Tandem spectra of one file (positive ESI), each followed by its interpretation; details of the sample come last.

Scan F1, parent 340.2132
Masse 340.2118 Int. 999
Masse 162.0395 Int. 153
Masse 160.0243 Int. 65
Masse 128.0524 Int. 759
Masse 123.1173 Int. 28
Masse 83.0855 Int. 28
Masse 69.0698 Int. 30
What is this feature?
Tentative formulas, best first: C19H34NS2+, score 0.08. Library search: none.

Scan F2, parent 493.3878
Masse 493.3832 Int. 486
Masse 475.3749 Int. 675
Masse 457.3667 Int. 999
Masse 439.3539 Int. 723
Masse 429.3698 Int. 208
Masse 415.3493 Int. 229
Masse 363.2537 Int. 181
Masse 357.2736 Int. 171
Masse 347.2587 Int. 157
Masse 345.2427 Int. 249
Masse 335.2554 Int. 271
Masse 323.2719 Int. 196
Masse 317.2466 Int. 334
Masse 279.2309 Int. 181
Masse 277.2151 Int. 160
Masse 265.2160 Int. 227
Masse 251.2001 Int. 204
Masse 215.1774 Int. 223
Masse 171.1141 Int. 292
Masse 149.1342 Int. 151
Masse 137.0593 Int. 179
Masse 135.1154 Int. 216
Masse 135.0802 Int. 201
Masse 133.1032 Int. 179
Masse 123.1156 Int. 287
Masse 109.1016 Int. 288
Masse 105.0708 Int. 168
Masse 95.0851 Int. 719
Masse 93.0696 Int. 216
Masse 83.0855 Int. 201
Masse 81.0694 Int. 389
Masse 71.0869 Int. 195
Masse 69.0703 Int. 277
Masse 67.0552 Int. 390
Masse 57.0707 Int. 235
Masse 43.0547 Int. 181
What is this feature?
Best ion formula, uncertain: C30H53O5+.
Peak formulas, by exact mass: m/z 43.0547 C3H7+ | m/z 57.0707 C4H9+ | m/z 69.0703 C5H9+ | m/z 81.0694 C6H9+ | m/z 83.0855 C6H11+ | m/z 93.0696 C7H9+ | m/z 95.0851 C7H11+ | m/z 109.1016 C8H13+ | m/z 123.1156 C9H15+ | m/z 135.0802 C9H11O+ | m/z 137.0593 C8H9O2+ | m/z 251.2001 C16H27O2+ | m/z 265.2160 C17H29O2+ | m/z 277.2151 C18H29O2+ | m/z 279.2309 C18H31O2+ | m/z 317.2466 C21H33O2+ (C9H20O3 lost) | m/z 347.2587 C22H35O3+ (C8H18O2 lost) | m/z 363.2537 C22H35O4+ (C8H18O lost) | m/z 429.3698 C29H49O2+ (CH2O2 + H2O lost) | m/z 457.3667 C30H49O3+ (2 H2O lost) | m/z 493.3832 C30H53O5+ precursor

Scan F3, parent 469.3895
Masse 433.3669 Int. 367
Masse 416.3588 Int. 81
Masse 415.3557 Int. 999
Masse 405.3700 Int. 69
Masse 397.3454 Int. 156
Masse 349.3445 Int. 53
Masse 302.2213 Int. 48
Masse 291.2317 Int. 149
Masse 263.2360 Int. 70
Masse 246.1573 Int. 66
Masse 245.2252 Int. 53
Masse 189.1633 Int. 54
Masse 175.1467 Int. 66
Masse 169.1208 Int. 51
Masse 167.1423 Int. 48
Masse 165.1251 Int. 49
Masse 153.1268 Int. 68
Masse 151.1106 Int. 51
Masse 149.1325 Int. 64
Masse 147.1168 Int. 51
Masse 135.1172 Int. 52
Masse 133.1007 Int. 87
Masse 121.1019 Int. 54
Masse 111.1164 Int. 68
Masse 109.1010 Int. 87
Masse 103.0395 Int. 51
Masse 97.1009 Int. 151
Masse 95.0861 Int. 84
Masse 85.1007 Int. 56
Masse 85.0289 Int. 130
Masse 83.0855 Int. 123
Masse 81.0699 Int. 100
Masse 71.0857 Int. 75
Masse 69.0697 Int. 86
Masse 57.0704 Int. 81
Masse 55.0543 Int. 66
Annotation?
Neutral losses: 2 H2O to 433.3669, 3 H2O to 415.3557. Tentative formulas, best first: C28H53O5+, score 0.66. The first would be C28H52O5 as [M+H]+. Assuming C28H53O5+: assigned ions: 433.3669 C28H49O3+, 415.3557 C28H47O2+, 405.3700 C27H49O2+, 397.3454 C28H45O+, 349.3445 C24H45O+, 263.2360 C18H31O+, 245.2252 C18H29+, 189.1633 C14H21+, 175.1467 C13H19+, 167.1423 C11H19O+, 153.1268 C10H17O+, 151.1106 C10H15O+, 149.1325 C11H17+, 147.1168 C11H15+, 135.1172 C10H15+, 133.1007 C10H13+, 111.1164 C8H15+, 109.1010 C8H13+, 103.0395 C4H7O3+, 97.1009 C7H13+, 95.0861 C7H11+, 85.1007 C6H13+, 85.0289 C4H5O2+, 83.0855 C6H11+, 81.0699 C6H9+, 71.0857 C5H11+, 69.0697 C5H9+, 57.0704 C4H9+, 55.0543 C4H7+. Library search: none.

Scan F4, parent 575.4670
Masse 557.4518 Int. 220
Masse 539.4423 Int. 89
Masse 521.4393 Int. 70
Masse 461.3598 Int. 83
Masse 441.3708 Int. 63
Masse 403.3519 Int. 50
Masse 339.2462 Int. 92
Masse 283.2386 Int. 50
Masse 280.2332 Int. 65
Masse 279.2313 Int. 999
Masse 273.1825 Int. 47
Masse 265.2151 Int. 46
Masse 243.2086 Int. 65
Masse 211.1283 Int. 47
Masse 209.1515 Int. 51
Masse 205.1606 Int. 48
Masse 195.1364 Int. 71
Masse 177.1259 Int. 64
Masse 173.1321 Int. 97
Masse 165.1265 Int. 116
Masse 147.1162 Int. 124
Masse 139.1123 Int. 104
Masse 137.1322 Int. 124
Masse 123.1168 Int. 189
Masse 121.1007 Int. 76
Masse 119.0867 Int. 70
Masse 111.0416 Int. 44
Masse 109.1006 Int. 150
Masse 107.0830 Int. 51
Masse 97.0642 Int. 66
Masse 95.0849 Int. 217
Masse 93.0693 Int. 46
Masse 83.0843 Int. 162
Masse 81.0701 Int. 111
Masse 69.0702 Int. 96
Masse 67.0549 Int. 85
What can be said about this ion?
Best ion formula, uncertain: C36H63O5+.
Peak formulas, by exact mass: m/z 67.0549 C5H7+ | m/z 69.0702 C5H9+ | m/z 81.0701 C6H9+ | m/z 83.0843 C6H11+ | m/z 93.0693 C7H9+ | m/z 95.0849 C7H11+ | m/z 97.0642 C6H9O+ | m/z 109.1006 C8H13+ | m/z 121.1007 C9H13+ | m/z 123.1168 C9H15+ | m/z 137.1322 C10H17+ | m/z 139.1123 C9H15O+ | m/z 147.1162 C11H15+ | m/z 165.1265 C11H17O+ | m/z 173.1321 C13H17+ | m/z 265.2151 C17H29O2+ | m/z 279.2313 C18H31O2+ | m/z 441.3708 C30H49O2+ (C6H14O3 lost) | m/z 461.3598 C29H49O4+ (C7H14O lost) | m/z 539.4423 C36H59O3+ (2 H2O lost)

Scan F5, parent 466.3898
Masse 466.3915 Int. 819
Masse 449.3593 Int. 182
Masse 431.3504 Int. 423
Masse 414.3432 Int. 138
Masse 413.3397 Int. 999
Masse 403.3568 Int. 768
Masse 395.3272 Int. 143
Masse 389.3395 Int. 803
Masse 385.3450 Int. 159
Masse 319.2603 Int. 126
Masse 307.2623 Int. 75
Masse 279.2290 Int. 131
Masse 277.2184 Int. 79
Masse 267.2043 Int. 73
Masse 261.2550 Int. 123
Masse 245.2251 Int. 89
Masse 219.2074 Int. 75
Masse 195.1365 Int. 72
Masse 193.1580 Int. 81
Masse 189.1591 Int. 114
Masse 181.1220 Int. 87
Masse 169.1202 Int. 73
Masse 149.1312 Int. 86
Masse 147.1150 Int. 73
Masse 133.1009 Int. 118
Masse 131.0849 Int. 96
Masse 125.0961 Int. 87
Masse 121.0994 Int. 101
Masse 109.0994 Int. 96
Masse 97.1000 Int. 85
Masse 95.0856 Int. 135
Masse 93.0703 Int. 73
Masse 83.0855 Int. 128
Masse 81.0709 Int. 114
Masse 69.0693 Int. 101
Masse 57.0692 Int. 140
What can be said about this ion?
Neutral losses: H2O + NH3 to 431.3504. Tentative formulas, best first: C28H52NO4+, score 0.66. Assuming C28H52NO4+: main product ions: 431.3504 C28H47O3+, 413.3397 C28H45O2+, 403.3568 C27H47O2+, 389.3395 C26H45O2+, 385.3450 C27H45O+, 307.2623 C20H35O2+, 245.2251 C18H29+, 193.1580 C13H21O+, 181.1220 C11H17O2+, 149.1312 C11H17+, 133.1009 C10H13+, 131.0849 C10H11+, 125.0961 C8H13O+, 97.1000 C7H13+, 95.0856 C7H11+, 93.0703 C7H9+, 83.0855 C6H11+, 69.0693 C5H9+, 57.0692 C4H9+. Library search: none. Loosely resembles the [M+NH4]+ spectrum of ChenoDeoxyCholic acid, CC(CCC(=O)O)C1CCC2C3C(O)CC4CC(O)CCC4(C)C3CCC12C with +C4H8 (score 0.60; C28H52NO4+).

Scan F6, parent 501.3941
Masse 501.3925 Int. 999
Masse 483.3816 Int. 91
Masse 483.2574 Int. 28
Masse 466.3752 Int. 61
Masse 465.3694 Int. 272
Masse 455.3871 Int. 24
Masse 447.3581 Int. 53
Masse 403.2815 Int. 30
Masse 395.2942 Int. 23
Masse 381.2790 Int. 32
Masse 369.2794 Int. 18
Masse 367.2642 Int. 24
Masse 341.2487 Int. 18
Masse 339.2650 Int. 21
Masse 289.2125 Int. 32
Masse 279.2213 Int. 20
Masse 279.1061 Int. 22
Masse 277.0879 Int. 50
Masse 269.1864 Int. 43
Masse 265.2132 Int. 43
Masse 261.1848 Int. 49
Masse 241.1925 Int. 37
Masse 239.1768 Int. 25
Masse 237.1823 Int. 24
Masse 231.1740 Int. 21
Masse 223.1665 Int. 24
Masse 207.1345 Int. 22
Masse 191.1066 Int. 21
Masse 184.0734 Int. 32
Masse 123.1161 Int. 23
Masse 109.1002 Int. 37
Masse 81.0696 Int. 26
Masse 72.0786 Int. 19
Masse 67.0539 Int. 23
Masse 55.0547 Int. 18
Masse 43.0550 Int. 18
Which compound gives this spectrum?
Neutral losses: H2O to 483.3816. Low-mass fragments fit 123.1161 C9H15+, 109.1002 C8H13+, 81.0696 C6H9+, 67.0539 C5H7+, 55.0547 C4H7+. No confident formula. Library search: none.

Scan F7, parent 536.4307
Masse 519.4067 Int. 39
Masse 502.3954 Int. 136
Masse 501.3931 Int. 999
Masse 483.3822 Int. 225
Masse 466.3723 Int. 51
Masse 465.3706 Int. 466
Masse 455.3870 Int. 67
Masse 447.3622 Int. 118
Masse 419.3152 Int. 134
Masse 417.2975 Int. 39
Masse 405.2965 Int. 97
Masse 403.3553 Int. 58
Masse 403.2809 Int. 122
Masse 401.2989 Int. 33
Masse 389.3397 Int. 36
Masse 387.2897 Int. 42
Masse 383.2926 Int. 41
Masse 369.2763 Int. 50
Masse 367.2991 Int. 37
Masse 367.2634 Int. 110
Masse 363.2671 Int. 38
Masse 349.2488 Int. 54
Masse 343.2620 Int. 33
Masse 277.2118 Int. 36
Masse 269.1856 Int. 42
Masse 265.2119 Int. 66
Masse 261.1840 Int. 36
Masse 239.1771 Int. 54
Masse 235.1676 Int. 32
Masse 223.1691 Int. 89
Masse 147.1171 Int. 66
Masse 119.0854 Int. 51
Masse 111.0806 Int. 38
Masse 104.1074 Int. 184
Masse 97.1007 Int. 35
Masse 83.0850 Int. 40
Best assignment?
C32H58NO5+; most likely C32H54O5 as [M+NH4]+. No structure assigned.
Peak formulas, by exact mass: m/z 119.0854 C9H11+ | m/z 147.1171 C11H15+ | m/z 223.1691 C14H23O2+ | m/z 403.3553 C27H47O2+ (C5H11NO3 lost) | m/z 419.3152 C26H43O4+ (C6H15NO lost) | m/z 447.3622 C32H47O+ (H11NO4 lost) | m/z 455.3870 C31H51O2+ (CH7NO3 lost) | m/z 465.3706 C32H49O2+ (H9NO3 lost) | m/z 483.3822 C32H51O3+ (2 H2O + NH3 lost) | m/z 501.3931 C32H53O4+ (H2O + NH3 lost)

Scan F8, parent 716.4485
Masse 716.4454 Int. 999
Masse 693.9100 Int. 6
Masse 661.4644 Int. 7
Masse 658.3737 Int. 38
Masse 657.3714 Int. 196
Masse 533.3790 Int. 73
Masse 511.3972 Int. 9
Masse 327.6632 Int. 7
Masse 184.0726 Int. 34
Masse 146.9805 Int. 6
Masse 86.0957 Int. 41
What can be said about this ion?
Low-mass fragments fit 86.0957 C5H12N+. Tentative formulas, best first: C39H62N3O9+, score 0.09. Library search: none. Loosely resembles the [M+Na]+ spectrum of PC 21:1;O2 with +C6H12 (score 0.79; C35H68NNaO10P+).

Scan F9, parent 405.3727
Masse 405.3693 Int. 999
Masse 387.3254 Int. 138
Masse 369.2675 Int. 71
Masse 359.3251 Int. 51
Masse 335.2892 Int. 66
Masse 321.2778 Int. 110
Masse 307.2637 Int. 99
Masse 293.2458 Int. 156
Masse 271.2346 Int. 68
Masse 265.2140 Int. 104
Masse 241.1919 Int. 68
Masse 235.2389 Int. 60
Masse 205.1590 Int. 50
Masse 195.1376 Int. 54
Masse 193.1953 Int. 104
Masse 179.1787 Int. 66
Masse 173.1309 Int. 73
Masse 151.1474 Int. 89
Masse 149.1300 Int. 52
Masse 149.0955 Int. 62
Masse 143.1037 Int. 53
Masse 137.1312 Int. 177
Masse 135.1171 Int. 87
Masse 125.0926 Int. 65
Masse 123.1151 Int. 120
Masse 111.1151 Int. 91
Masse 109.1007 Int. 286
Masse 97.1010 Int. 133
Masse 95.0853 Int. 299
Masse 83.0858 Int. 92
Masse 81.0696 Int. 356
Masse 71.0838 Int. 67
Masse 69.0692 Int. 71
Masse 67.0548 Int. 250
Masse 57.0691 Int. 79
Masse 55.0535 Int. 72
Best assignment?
Tentative formulas, best first: C27H49O2+, score 0.67. Assuming C27H49O2+: main product ions: 321.2778 C21H37O2+, 307.2637 C20H35O2+, 293.2458 C19H33O2+, 205.1590 C14H21O+, 195.1376 C12H19O2+, 193.1953 C14H25+, 179.1787 C13H23+, 151.1474 C11H19+, 149.0955 C10H13O+, 137.1312 C10H17+, 135.1171 C10H15+, 109.1007 C8H13+, 97.1010 C7H13+, 95.0853 C7H11+, 83.0858 C6H11+, 81.0696 C6H9+, 69.0692 C5H9+, 67.0548 C5H7+, 57.0691 C4H9+, 55.0535 C4H7+. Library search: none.

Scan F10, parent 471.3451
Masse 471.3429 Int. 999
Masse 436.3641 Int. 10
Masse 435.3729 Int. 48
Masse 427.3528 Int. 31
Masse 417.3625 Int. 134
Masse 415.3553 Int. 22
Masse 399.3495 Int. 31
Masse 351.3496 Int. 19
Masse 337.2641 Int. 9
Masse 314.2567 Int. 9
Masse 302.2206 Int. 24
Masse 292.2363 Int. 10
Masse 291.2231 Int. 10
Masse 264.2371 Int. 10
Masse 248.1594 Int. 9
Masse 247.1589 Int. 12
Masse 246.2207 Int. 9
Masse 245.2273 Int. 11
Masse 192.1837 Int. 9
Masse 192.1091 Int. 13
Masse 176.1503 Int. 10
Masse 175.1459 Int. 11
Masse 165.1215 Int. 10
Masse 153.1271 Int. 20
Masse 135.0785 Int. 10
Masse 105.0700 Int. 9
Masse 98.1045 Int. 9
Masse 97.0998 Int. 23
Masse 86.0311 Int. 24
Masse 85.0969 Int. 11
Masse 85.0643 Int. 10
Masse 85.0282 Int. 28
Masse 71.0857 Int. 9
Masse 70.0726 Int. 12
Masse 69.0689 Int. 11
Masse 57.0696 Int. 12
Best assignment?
Low-mass fragments fit 153.1271 C10H17O+, 105.0700 C8H9+, 85.0282 C4H5O2+, 71.0857 C5H11+, 57.0696 C4H9+. No confident formula. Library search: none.

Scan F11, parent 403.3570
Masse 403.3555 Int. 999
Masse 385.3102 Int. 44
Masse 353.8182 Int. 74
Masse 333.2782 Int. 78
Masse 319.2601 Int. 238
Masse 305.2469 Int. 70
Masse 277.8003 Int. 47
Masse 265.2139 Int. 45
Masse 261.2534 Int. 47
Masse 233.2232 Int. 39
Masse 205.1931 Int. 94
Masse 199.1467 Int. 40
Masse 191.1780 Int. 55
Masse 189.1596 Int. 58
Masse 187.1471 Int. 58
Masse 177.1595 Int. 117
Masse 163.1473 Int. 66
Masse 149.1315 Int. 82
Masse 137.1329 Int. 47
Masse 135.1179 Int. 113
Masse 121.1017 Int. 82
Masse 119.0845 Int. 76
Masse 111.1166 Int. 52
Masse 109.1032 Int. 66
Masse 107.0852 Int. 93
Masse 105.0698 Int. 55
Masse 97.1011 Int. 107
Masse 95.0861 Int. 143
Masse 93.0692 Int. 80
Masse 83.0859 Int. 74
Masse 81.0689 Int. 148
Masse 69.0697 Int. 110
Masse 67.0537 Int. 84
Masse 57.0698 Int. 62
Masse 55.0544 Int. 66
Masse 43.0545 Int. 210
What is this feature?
Composition C27H47O2+; not identified further.
Peak formulas, by exact mass: m/z 43.0545 C3H7+ | m/z 55.0544 C4H7+ | m/z 57.0698 C4H9+ | m/z 67.0537 C5H7+ | m/z 69.0697 C5H9+ | m/z 81.0689 C6H9+ | m/z 83.0859 C6H11+ | m/z 93.0692 C7H9+ | m/z 95.0861 C7H11+ | m/z 97.1011 C7H13+ | m/z 105.0698 C8H9+ | m/z 107.0852 C8H11+ | m/z 111.1166 C8H15+ | m/z 119.0845 C9H11+ | m/z 121.1017 C9H13+ | m/z 137.1329 C10H17+ | m/z 149.1315 C11H17+ | m/z 163.1473 C12H19+ | m/z 187.1471 C14H19+ | m/z 191.1780 C14H23+ | m/z 199.1467 C15H19+ | m/z 305.2469 C20H33O2+ (C7H14 lost) | m/z 333.2782 C22H37O2+ (C5H10 lost) | m/z 403.3555 C27H47O2+ precursor

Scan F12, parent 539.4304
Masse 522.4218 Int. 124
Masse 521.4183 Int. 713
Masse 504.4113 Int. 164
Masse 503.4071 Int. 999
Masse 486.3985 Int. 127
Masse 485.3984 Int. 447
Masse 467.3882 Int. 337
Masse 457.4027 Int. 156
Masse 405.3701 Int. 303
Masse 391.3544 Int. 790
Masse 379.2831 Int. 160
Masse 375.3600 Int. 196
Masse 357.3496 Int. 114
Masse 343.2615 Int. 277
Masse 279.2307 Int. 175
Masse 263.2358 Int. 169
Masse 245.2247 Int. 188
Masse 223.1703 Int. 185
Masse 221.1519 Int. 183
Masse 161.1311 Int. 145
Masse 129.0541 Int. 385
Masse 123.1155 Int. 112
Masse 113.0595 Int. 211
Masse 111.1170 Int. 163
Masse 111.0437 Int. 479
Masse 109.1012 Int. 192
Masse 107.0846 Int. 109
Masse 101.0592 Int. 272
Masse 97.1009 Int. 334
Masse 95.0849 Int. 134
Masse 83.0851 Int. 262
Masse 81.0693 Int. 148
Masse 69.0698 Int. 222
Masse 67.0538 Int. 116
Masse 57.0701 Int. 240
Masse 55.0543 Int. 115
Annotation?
Best ion formula, uncertain: C32H59O6+.
Peak formulas, by exact mass: m/z 55.0543 C4H7+ | m/z 57.0701 C4H9+ | m/z 67.0538 C5H7+ | m/z 69.0698 C5H9+ | m/z 81.0693 C6H9+ | m/z 83.0851 C6H11+ | m/z 95.0849 C7H11+ | m/z 97.1009 C7H13+ | m/z 101.0592 C5H9O2+ | m/z 107.0846 C8H11+ | m/z 109.1012 C8H13+ | m/z 111.0437 C6H7O2+ | m/z 111.1170 C8H15+ | m/z 113.0595 C6H9O2+ | m/z 129.0541 C6H9O3+ | m/z 161.1311 C12H17+ | m/z 245.2247 C18H29+ | m/z 263.2358 C18H31O+ | m/z 279.2307 C18H31O2+ | m/z 357.3496 C26H45+ (C6H14O6 lost) | m/z 375.3600 C26H47O+ (C6H12O5 lost) | m/z 379.2831 C23H39O4+ (C9H20O2 lost) | m/z 405.3701 C27H49O2+ (C5H10O4 lost) | m/z 457.4027 C31H53O2+ (CH6O4 lost) | m/z 467.3882 C32H51O2+ (H8O4 lost) | m/z 485.3984 C32H53O3+ (3 H2O lost) | m/z 503.4071 C32H55O4+ (2 H2O lost) | m/z 521.4183 C32H57O5+ (H2O lost)

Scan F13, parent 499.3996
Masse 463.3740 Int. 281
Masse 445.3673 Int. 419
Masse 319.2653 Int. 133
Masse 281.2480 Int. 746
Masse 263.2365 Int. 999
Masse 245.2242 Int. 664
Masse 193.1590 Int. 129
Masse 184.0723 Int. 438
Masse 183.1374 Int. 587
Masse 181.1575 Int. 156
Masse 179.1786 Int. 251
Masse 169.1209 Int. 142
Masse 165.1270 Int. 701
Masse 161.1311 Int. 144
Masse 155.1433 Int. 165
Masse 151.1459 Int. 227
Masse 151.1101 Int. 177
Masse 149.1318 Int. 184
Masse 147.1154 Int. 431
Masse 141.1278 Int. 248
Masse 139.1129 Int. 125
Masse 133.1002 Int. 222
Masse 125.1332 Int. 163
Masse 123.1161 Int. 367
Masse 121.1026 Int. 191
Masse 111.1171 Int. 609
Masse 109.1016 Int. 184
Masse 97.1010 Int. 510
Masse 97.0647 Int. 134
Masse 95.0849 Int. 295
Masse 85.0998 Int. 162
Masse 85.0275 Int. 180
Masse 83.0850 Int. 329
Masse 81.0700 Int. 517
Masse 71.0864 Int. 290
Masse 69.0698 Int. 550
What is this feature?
Neutral losses: 3 H2O to 445.3673. Tentative formulas, best first: C29H55O6+, score 0.69. The first would be C29H54O6 as [M+H]+. Assuming C29H55O6+: assigned ions: 445.3673 C29H49O3+, 281.2480 C18H33O2+, 263.2365 C18H31O+, 193.1590 C13H21O+, 183.1374 C11H19O2+, 181.1575 C12H21O+, 179.1786 C13H23+, 165.1270 C11H17O+, 161.1311 C12H17+, 155.1433 C10H19O+, 149.1318 C11H17+, 141.1278 C9H17O+, 133.1002 C10H13+, 125.1332 C9H17+, 123.1161 C9H15+, 111.1171 C8H15+, 109.1016 C8H13+, 97.1010 C7H13+, 97.0647 C6H9O+, 95.0849 C7H11+, 85.0275 C4H5O2+, 83.0850 C6H11+, 81.0700 C6H9+, 69.0698 C5H9+. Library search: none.

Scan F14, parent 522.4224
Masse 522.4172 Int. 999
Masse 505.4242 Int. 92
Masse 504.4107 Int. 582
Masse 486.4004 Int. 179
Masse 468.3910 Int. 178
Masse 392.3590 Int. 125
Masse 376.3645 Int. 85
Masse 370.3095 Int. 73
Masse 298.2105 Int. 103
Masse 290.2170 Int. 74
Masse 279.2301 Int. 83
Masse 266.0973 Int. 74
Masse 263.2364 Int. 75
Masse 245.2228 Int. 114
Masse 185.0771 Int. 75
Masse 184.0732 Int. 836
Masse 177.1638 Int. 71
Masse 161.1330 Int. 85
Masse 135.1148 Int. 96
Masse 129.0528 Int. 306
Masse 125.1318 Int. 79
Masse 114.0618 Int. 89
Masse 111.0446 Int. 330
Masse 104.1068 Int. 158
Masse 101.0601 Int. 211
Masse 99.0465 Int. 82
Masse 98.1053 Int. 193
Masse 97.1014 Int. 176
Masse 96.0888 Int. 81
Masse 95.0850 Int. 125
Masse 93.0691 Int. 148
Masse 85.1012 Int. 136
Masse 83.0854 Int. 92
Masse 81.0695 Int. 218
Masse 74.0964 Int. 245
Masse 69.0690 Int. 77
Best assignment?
Neutral losses: H2O to 504.4107, 2 H2O to 486.4004, 3 H2O to 468.3910, C6H10O4 to 376.3645. Low-mass fragments fit 125.1318 C9H17+, 104.1068 C5H14NO+, 101.0601 C5H9O2+, 97.1014 C7H13+, 95.0850 C7H11+, 93.0691 C7H9+, 85.1012 C6H13+, 83.0854 C6H11+, 81.0695 C6H9+, 74.0964 C4H12N+. Possible markers: 104.1068 (choline). No confident formula. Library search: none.

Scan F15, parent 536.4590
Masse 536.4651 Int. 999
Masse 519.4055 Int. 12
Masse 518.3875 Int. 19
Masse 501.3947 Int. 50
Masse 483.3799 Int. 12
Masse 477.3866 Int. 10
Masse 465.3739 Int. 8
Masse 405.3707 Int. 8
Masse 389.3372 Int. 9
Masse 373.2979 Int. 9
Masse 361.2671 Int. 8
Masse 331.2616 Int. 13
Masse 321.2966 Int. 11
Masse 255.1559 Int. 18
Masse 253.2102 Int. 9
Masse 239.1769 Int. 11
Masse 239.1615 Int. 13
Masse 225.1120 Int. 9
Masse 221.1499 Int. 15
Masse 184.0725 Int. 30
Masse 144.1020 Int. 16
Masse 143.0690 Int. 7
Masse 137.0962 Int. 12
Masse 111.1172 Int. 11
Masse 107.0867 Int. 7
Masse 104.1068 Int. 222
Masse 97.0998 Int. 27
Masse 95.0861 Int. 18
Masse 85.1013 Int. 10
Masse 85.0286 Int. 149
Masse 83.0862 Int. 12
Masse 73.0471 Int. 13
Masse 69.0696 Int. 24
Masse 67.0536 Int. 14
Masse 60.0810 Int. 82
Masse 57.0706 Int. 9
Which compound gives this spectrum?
Low-mass fragments fit 144.1020 C7H14NO2+, 137.0962 C9H13O+, 111.1172 C8H15+, 104.1068 C5H14NO+, 85.0286 C4H5O2+, 69.0696 C5H9+, 67.0536 C5H7+, 60.0810 C3H10N+. Possible markers: 104.1068 (choline), 85.0286 (the acylcarnitine marker). Tentative formulas, best first: C33H63NO2P+, score 0.14. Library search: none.

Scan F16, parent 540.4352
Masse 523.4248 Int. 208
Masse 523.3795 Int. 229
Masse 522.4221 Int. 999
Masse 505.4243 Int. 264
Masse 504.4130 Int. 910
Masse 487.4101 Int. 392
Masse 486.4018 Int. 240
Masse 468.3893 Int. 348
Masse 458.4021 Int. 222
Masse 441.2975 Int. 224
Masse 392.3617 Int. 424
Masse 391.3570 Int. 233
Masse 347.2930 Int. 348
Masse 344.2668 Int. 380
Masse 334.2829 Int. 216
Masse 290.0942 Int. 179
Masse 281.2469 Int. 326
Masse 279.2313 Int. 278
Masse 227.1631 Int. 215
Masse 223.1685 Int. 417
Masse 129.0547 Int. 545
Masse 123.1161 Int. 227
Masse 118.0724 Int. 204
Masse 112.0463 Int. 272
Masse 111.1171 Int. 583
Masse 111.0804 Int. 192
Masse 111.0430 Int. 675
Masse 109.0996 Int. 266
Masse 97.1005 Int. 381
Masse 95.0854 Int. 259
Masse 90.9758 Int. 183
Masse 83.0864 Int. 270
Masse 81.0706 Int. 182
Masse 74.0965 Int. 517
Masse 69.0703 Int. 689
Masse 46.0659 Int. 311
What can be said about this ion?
Neutral losses: H2O to 522.4221, 2 H2O to 504.4130, 3 H2O to 486.4018. Low-mass fragments fit 129.0547 C6H9O3+, 123.1161 C9H15+, 111.1171 C8H15+, 111.0804 C7H11O+, 97.1005 C7H13+, 95.0854 C7H11+, 74.0965 C4H12N+, 69.0703 C5H9+. No confident formula. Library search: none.

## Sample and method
Species: Homo sapiens
Acquired on: 6545 Q-TOF LC/MS
Study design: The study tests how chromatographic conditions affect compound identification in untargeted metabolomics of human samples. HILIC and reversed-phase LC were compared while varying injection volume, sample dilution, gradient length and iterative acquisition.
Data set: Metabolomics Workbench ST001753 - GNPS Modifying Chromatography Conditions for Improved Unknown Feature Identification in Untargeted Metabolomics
